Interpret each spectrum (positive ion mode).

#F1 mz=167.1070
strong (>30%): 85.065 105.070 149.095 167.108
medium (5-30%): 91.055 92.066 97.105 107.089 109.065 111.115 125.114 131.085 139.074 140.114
Mass differences fit 2 H2O to 131.085. Ion C10H15O2+, likely [M+H]+ of C10H14O2; structure open. tR 184 s.
Structure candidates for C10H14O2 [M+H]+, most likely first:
- 17% Camphorquinone, CC12CCC(C(=O)C1=O)C2(C)C
- 11% 4-acetyl-1-methylbicyclo[4.1.0]heptan-2-one, CC(=O)C1CC(=O)C2(C)CC2C1
- 10% Idramantone, O=C1C2CC3CC1CC(O)(C3)C2
- 3% C=C(C)C1CC(=O)C2(C)OC2C1
- 59% other

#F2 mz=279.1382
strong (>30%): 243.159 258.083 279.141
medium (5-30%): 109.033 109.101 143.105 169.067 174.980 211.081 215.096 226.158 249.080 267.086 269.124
Tentative composition C19H19O2+. Another ion of the same compound would help confirm this. Much of the strong signal is not assigned to this ion. tR 172 s.

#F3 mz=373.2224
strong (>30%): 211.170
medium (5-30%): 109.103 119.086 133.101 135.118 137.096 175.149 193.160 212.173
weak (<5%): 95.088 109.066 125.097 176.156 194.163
Mass differences fit C6H10O5 to 211.170, C6H12O6 to 193.160. Tentatively CC1=C(CCC(C)OC2OC(CO)C(O)C(O)C2O)C(C)(C)CC(=O)C1 or a related isomer (C19H32O7, [M+H]+). Class: Fatty Acyls. tR 187 s.
Structure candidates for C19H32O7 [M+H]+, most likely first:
- 55% CC1=C(CCC(C)OC2OC(CO)C(O)C(O)C2O)C(C)(C)CC(=O)C1
- 45% other

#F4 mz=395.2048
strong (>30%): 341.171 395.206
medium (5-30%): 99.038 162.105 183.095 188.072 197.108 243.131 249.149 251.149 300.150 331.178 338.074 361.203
Mass differences fit 3 H2O to 341.171, C6H10O4 to 249.149. Tentative composition C19H32NaO7+. Another ion of the same compound would help confirm this. tR 189 s.

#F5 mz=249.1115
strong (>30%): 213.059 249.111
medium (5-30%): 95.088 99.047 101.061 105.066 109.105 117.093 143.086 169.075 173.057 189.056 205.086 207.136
Tentative composition C14H17O4+. A better scan would help confirm this. Much of the strong signal is not assigned to this ion. tR 173 s.

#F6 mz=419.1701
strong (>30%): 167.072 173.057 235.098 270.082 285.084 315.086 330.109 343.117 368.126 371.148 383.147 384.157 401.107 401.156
Mass differences fit 2 H2O to 383.147. Tentatively syringaresinol, COc1cc(C2OCC3C(c4cc(OC)c(O)c(OC)c4)OCC23)cc(OC)c1O or a related isomer (C22H26O8, [M+H]+). tR 190 s.

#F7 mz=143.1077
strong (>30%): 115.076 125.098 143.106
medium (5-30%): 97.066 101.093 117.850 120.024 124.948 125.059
Mass differences fit H2O to 125.098, C2H4 to 115.076, C2H6O to 97.066. Ion C8H15O2+, likely [M+H]+ of C8H14O2; structure open. tR 178 s.
Structure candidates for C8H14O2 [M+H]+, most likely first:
- 25% ethyl 2-hexenoate, CCCC=CC(=O)OCC
- 5% CCCC1CCCC(=O)O1
- 70% other

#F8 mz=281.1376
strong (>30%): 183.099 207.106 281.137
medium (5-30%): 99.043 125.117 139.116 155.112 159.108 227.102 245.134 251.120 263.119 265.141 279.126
Tentative composition C15H21O5+. A better scan would help confirm this. Much of the strong signal is not assigned to this ion. tR 169 s.

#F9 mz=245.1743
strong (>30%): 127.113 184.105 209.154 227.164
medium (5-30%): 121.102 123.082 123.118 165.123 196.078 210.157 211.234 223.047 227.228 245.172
Mass differences fit H2O to 227.164, 2 H2O to 209.154. Tentative composition C13H25O4+. tR 168 s.

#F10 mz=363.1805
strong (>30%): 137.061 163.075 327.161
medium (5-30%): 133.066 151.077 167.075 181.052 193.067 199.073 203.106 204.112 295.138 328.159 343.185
Mass differences fit 2 H2O to 327.161. Ion C20H27O6+, likely [M+H]+ of C20H26O6; structure open. tR 181 s.
Structure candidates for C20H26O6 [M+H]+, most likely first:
- 24% Secoisolariciresinol, COc1cc(CC(CO)C(CO)Cc2ccc(O)c(OC)c2)ccc1O
- 14% Tetrahydrodehydrodiconiferyl alcohol, COc1cc(CC(CO)c2cc(CCCO)cc(OC)c2O)ccc1O
- 5% COc1cc(CC(CO)C(CO)Cc2ccc(O)c(CO)c2)ccc1O
- 57% other

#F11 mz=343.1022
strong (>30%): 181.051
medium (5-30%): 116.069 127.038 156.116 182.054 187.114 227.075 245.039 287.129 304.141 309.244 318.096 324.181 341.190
Mass differences fit C6H10O5 to 181.051. Tentative composition C15H19O9+. A better scan would help confirm this. Much of the strong signal is not assigned to this ion. tR 177 s.

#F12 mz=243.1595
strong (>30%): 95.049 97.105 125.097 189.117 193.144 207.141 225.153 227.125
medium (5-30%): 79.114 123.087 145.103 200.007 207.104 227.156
Tentative composition C13H23O4+. A better scan would help confirm this. Much of the strong signal is not assigned to this ion. tR 175 s.

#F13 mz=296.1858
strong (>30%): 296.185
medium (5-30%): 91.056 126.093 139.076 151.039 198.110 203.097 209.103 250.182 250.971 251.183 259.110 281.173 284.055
Mass differences fit CH2O2 to 250.182. Tentative composition C16H26NO4+. tR 168 s.

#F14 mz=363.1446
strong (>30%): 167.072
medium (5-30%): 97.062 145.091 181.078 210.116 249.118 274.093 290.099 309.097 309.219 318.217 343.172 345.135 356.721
Mass differences fit H2O to 345.135. Tentative composition C19H23O7+. A better scan would help confirm this. Much of the strong signal is not assigned to this ion. tR 172 s.

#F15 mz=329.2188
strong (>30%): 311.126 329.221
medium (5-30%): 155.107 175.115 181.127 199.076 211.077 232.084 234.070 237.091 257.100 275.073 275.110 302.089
Tentative composition C15H29N4O4+. A better scan would help confirm this. Much of the strong signal is not assigned to this ion. tR 171 s.

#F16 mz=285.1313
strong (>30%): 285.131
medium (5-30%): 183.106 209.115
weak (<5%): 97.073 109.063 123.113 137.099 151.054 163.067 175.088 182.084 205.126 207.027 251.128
Tentative composition C12H22NaO6+. Another ion of the same compound would help confirm this. tR 182 s.

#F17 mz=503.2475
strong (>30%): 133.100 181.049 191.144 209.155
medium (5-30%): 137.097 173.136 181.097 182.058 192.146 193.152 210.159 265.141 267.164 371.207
Mass differences fit C5H8O4 to 371.207. Ion C24H39O11+, likely [M+H]+ of C24H38O11; structure open. Class: Fatty Acyls. tR 175 s.
Structure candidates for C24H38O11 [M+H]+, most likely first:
- 7% CC1=CC(=O)CC(C)(C)C1C=CC(C)OC1OC(CO)C(O)C(O)C1OC1OCC(O)(CO)C1O
- 3% 3-Oxo-alpha-ionol 9-[apiosyl-(1->6)-glucoside], CC1=CC(=O)CC(C)(C)C1C=CC(C)OC1OC(COC2OCC(O)(CO)C2O)C(O)C(O)C1O
- 90% other

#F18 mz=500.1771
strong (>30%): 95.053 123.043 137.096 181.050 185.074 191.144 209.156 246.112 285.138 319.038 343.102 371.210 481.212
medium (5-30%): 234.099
Tentative composition C22H30NO12+. tR 175 s.

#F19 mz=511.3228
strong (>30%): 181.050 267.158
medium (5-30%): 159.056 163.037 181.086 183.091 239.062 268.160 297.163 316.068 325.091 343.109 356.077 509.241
Composition C26H48NaO8+; not identified further. A better scan would help confirm this. tR 177 s.

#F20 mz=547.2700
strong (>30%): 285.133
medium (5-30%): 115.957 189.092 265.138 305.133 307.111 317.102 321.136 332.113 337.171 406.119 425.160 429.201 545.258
Composition C24H44NaO12+; not identified further. Another ion of the same compound would help confirm this. tR 182 s.

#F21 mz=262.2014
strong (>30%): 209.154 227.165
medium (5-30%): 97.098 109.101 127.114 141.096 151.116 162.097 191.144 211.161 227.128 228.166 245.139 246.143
Mass differences fit H2O + NH3 to 227.165. Tentative composition C13H28NO4+. A better scan would help confirm this. tR 176 s.

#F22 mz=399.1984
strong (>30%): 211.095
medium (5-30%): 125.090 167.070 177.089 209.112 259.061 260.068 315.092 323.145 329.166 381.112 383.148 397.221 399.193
[2M+Na]+ of C9H16O4; best candidate, uncertain: Azelaic acid, O=C(O)CCCCCCCC(=O)O. Another ion of the same compound would help confirm this. tR 188 s.

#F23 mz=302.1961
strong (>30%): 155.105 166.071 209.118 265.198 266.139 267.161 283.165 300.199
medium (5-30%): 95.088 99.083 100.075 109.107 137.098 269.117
Mass differences fit H2O + NH3 to 267.161. Tentative composition C15H28NO5+. A better scan would help confirm this. Much of the strong signal is not assigned to this ion. tR 185 s.

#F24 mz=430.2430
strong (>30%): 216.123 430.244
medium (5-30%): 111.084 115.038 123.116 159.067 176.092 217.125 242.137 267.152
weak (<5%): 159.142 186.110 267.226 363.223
[M+H]+ of C21H35NO8; best candidate, uncertain: COC(=O)CCC(=O)OCCN1C(C)(C)CC(OC(=O)CCC(=O)OC)CC1(C)C. Class: Carboxylic acids and derivatives. A better scan would help confirm this. tR 179 s.
Structure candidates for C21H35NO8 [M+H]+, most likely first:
- 62% COC(=O)CCC(=O)OCCN1C(C)(C)CC(OC(=O)CCC(=O)OC)CC1(C)C
- 38% other

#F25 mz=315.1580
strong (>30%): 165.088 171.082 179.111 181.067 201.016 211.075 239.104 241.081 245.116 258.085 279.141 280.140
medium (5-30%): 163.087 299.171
Tentative composition C19H23O4+. Much of the strong signal is not assigned to this ion. tR 167 s.

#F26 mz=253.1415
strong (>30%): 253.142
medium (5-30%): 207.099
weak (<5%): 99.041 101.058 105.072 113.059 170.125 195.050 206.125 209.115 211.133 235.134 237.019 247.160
Mass differences fit C2H2O to 211.133, C2H6O to 207.099. Tentative composition C12H22NaO4+. A better scan would help confirm this. tR 184 s.

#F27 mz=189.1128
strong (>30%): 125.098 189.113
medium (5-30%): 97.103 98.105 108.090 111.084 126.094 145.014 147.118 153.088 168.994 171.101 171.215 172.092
Mass differences fit CH2O2 + H2O to 125.098. Ion C9H17O4+, likely [M+H]+ of C9H16O4; structure open. tR 189 s.

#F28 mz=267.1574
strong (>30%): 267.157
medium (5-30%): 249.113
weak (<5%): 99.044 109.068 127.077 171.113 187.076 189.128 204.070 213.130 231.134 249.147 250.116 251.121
Mass differences fit H2O to 249.147. Tentative composition C15H23O4+. A better scan would help confirm this. tR 175 s.

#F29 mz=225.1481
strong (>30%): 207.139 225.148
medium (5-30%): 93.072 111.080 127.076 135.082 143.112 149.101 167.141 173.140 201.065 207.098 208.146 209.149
Mass differences fit H2O to 207.139. Composition C13H21O3+; not identified further. tR 190 s.

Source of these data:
Mass spectrometer: maXis
Sample: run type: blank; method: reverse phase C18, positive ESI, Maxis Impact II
Study: Lululemon clothes study
